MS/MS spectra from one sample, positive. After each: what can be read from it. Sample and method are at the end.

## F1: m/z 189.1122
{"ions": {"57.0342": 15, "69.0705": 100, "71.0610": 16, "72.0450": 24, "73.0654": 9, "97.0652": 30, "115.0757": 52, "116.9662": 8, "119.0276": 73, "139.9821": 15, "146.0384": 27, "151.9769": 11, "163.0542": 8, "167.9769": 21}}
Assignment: Ion C9H17O4+, likely [M+H]+ of C9H16O4; structure open. It comes off at 64 s.
Peaks: 57.0342: C3H5O+; 69.0705: C5H9+; 73.0654: C4H9O+; 97.0652: C6H9O+ (C3H8O3 lost); 115.0757: C6H11O2+ (C3H6O2 lost)

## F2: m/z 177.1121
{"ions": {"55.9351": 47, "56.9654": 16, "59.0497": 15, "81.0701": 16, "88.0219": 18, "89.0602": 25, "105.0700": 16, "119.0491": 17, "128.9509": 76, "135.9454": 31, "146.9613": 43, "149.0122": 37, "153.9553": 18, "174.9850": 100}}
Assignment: Ion formula probably C8H17O4+. Some main peaks are unassigned, so the spectrum may be mixed. It comes off at 59 s.

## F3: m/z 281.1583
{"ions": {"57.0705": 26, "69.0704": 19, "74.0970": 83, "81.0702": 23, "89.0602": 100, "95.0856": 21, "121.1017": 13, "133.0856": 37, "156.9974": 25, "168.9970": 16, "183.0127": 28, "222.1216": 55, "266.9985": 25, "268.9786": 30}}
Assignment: Small ions: 121.1017 C9H13+, 95.0856 C7H11+, 89.0602 C4H9O2+, 81.0702 C6H9+, 74.0970 C4H12N+, 69.0704 C5H9+, 57.0705 C4H9+. Often a marker: 89.0602 (polyethylene glycol unit); isomers are possible. It comes off at 63 s.

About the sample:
Source given for the study: environmental samples
Mass spectrometer: Q Exactive HF
Preparation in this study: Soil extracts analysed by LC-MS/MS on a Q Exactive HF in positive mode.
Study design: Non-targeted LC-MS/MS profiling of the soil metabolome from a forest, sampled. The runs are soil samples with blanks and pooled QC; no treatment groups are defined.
Run details: material: forest soil; method: positive mode LC-MS/MS, Q Exactive HF; setting: forest
Project: Tuebingen Forest Soil Meta-Metabolome
